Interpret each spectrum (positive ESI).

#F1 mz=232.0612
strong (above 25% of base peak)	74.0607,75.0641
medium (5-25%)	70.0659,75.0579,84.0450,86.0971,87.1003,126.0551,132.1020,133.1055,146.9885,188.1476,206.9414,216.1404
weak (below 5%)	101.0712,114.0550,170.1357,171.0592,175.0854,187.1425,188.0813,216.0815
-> 3[N-Morpholino]propane sulfonic acid, O=S(=O)(O)CCCN1CCOCC1; C7H15NO4S, [M+Na]+. No standard was run. Class: Oxazinanes. A better scan would help confirm this. RT 214 s.
Candidates for C7H15NO4S [M+Na]+, with the chance of each: 3[N-Morpholino]propane sulfonic acid, O=S(=O)(O)CCCN1CCOCC1 (0.91) | none of these (0.09)

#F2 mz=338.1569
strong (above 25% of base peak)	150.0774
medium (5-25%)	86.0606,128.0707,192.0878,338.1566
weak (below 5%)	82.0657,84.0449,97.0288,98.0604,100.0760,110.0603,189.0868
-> Peaks explained: 192.0878 C8H10N5O+, 150.0774 C6H8N5+, 128.0707 C6H10NO2+, 86.0606 C4H8NO+. Ion C13H20N7O4+, likely [M+H]+ of C13H19N7O4; structure open. Class: Purine nucleosides. RT 196 s.

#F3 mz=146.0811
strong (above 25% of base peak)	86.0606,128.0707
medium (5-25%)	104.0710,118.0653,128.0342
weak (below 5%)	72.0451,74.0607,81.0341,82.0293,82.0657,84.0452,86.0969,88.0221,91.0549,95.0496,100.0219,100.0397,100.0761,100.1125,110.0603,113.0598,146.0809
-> Ion C6H12NO3+, likely [M+H]+ of C6H11NO3; structure open. A better scan would help confirm this. RT 213 s.

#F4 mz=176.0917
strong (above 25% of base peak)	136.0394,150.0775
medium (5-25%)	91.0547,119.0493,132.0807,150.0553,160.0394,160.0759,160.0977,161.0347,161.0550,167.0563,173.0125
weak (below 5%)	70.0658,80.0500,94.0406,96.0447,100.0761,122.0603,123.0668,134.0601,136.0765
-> Ion formula probably C7H14NO4+. RT 211 s.

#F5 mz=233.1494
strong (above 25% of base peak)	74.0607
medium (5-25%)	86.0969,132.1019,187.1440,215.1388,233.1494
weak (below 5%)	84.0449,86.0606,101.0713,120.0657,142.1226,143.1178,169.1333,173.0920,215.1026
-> Peaks explained: 132.1019 C6H14NO2+, 74.0607 C3H8NO+. Ion C10H21N2O4+, likely [M+H]+ of C10H20N2O4; structure open. Class: Carboxylic acids and derivatives. RT 202 s.
Candidates for C10H20N2O4 [M+H]+, with the chance of each: Threonylleucine, CC(C)CC(NC(=O)C(N)C(C)O)C(=O)O (0.30) | Thr-Ile, CCC(C)C(NC(=O)C(N)C(C)O)C(=O)O (0.10) | none of these (0.60)

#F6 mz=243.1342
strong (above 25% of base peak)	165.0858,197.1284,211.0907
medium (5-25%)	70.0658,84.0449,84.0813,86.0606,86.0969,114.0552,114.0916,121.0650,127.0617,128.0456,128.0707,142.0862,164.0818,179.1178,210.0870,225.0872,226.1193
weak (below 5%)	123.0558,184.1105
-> Main product ions: 197.1284 C10H17N2O2+, 84.0813 C5H10N+. Ion formula probably C11H19N2O4+. RT 214 s.

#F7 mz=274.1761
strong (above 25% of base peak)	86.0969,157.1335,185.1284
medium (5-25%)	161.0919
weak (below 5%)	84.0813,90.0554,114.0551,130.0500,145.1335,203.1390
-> Peaks explained: 157.1335 C8H17N2O+, 86.0969 C5H12N+. Ion C12H24N3O4+, likely [M+H]+ of C12H23N3O4; structure open. Class: Polypeptides. RT 216 s.
Candidates for C12H23N3O4 [M+H]+, with the chance of each: Ile-Ala-Ala, CCC(C)C(N)C(=O)NC(C)C(=O)NC(C)C(=O)O (0.13) | Leu-Ala-Ala, CC(C)CC(N)C(=O)NC(C)C(=O)NC(C)C(=O)O (0.07) | Ala-Ile-Ala, CCC(C)C(NC(=O)C(C)N)C(=O)NC(C)C(=O)O (0.05) | Ala-Leu-Ala, CC(C)CC(NC(=O)C(C)N)C(=O)NC(C)C(=O)O (0.03) | none of these (0.72)

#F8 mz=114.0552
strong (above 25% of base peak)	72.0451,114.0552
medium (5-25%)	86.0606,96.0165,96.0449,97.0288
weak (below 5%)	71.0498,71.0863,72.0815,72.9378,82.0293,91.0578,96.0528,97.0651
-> Ion C5H8NO2+, likely [M+H]+ of C5H7NO2; structure open. RT 204 s.

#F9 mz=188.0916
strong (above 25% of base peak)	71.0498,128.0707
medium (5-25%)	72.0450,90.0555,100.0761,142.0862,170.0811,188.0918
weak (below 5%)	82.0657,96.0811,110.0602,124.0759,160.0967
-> Fragment formulas: 128.0707 C6H10NO2+, 71.0498 C4H7O+. Ion C8H14NO4+, likely [M+H]+ of C8H13NO4; structure open. RT 216 s.

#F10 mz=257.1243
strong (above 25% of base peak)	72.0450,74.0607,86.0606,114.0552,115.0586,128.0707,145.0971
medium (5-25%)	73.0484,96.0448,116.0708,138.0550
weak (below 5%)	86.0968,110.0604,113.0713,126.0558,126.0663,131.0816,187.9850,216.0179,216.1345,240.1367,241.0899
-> Ion formula probably C10H17N4O4+. RT 199 s.

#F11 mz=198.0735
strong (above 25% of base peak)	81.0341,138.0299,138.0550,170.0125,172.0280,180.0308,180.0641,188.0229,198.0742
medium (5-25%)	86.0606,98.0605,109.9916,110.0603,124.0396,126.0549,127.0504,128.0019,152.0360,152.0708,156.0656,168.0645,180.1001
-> Ion formula probably C7H13NNaO4+. This ion alone may not settle the call. RT 205 s.

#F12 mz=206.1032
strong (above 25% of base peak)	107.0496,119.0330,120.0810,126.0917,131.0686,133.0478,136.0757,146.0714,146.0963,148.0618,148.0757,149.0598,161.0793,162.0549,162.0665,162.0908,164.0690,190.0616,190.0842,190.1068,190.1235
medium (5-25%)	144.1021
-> Low-mass fragments fit 148.0618 C6H6N5+, 146.0963 C10H12N+, 126.0917 C7H12NO+. RT 213 s.

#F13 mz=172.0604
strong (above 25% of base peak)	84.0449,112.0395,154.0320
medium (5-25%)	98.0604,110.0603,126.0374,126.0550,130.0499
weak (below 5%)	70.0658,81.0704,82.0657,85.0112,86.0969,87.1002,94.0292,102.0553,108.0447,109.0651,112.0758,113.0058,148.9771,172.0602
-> Fragment formulas: 130.0499 C5H8NO3+, 126.0550 C6H8NO2+, 112.0395 C5H6NO2+, 110.0603 C6H8NO+, 98.0604 C5H8NO+, 84.0449 C4H6NO+. Ion C7H10NO4+, likely [M+H]+ of C7H9NO4; structure open. RT 200 s.

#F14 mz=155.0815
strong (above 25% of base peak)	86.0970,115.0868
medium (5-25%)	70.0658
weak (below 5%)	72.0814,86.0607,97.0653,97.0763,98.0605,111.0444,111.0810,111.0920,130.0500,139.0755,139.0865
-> Main product ions: 98.0605 C5H8NO+, 97.0653 C6H9O+, 70.0658 C4H8N+. Composition C7H11N2O2+; not identified further. Some main peaks are unassigned, so the spectrum may be mixed. RT 195 s.

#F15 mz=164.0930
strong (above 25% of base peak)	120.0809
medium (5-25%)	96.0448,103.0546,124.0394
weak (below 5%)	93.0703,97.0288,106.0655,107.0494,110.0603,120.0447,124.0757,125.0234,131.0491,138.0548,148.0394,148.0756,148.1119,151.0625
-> Low-mass fragments fit 120.0809 C8H10N+, 103.0546 C8H7+, 96.0448 C5H6NO+. Commonly read as 120.0809 (phenylalanine immonium), though other structures fit. RT 207 s.

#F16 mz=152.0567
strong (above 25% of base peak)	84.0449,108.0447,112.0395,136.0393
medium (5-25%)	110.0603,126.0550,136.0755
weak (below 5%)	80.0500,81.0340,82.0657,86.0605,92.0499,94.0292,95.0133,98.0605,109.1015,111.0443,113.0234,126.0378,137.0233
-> Ion formula probably C5H6N5O+. A better scan would help confirm this. Some main peaks are unassigned, so the spectrum may be mixed. RT 212 s.

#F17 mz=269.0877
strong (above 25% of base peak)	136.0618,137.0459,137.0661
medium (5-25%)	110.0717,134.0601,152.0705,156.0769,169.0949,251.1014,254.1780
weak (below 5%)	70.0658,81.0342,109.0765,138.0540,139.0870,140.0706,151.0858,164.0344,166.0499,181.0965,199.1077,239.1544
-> Fragments: 152.0705 C8H10NO2+, 137.0459 C5H5N4O+. [M+H]+ of C10H12N4O5, probably Inosine, O=c1nc[nH]c2c1ncn2C1OC(CO)C(O)C1O. RT 208 s.
Candidates for C10H12N4O5 [M+H]+, with the chance of each: Inosine, O=c1nc[nH]c2c1ncn2C1OC(CO)C(O)C1O (0.74) | Allopurinol riboside, OCC1OC(n2ncc3c(O)ncnc32)C(O)C1O (0.12) | none of these (0.14)

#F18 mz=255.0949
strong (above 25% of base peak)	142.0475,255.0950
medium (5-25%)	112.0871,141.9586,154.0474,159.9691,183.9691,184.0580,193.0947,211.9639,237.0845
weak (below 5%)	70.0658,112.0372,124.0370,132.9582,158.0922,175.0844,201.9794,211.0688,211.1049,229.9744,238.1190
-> Ion formula probably C9H16N2NaO5+. This ion alone may not settle the call. RT 202 s.

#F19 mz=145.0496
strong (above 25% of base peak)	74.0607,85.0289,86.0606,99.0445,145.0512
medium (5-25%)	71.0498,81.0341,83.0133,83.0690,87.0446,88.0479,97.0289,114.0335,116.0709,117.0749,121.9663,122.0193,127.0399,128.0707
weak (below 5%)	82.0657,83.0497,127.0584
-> Mass differences fit H2O to 127.0399, CH2O2 to 99.0445, C2H4O2 to 85.0289, C2H2O3 to 71.0498. Low-mass fragments fit 99.0445 C5H7O2+, 85.0289 C4H5O2+, 83.0133 C4H3O2+. RT 206 s.

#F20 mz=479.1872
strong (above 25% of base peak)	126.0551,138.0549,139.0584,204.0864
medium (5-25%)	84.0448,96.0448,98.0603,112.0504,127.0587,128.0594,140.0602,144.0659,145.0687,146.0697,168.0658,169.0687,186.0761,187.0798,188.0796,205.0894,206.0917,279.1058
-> Fragments: 204.0864 C8H14NO5+, 186.0761 C8H12NO4+, 168.0658 C8H10NO3+, 144.0659 C6H10NO3+, 138.0549 C7H8NO2+, 126.0551 C6H8NO2+. [M+H-H2O]+ of C19H32N2O13; probably (NAG)(NAM)-None, CC(=O)NC1C(OC2C(CO)OC(O)C(NC(C)=O)C2OC(C)C(=O)O)OC(CO)C(O)C1O or a near isomer. Class: Organooxygen compounds. RT 204 s.
Candidates, with the chance of each: (NAG)(NAM)-None, CC(=O)NC1C(OC2C(CO)OC(O)C(NC(C)=O)C2OC(C)C(=O)O)OC(CO)C(O)C1O as [M+H-H2O]+ (0.12) | (NAG)(anNAM)-None, CC(=O)NC1C(OC2C3COC(O3)C(NC(C)=O)C2OC(C)C(=O)O)OC(CO)C(O)C1O as [M+H]+ (0.04) | none of these (0.84)

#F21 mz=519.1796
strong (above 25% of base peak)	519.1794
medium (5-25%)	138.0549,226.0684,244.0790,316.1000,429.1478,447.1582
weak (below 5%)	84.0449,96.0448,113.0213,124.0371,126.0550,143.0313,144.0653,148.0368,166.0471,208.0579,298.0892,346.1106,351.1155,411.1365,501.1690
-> Assigned ions: 447.1582 C16H28N2NaO11+, 316.1000 C11H19NNaO8+, 244.0790 C8H15NNaO6+, 226.0684 C8H13NNaO5+. [M+Na]+ of C19H32N2O13, probably (NAG)(NAM)-None, CC(=O)NC1C(OC2C(CO)OC(O)C(NC(C)=O)C2OC(C)C(=O)O)OC(CO)C(O)C1O. Class: Organooxygen compounds. RT 215 s.
Candidates for C19H32N2O13 [M+Na]+, with the chance of each: (NAG)(NAM)-None, CC(=O)NC1C(OC2C(CO)OC(O)C(NC(C)=O)C2OC(C)C(=O)O)OC(CO)C(O)C1O (0.75) | CC(=O)NC(C=O)C(OC(C)C(=O)O)C(OC1OC(CO)C(O)C(O)C1NC(C)=O)C(O)CO (0.10) | beta-MurNAc-(1->4)-GlcpNAc, CC(=O)NC1C(O)OC(CO)C(OC2OC(CO)C(O)C(OC(C)C(=O)O)C2NC(C)=O)C1O (0.03) | none of these (0.12)

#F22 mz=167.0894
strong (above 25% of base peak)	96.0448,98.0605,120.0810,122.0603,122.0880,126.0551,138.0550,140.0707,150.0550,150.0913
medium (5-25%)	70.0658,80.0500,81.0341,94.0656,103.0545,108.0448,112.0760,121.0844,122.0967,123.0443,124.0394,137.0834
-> Ion formula probably C9H12NO2+. What was isolated is the M+1 isotope of that ion. RT 212 s.

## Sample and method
Species named by the depositors: Streptomyces
Mass spectrometer: Q Exactive
Sample metadata: medium: MYM; extract: methanol; genotype: wild type
Project: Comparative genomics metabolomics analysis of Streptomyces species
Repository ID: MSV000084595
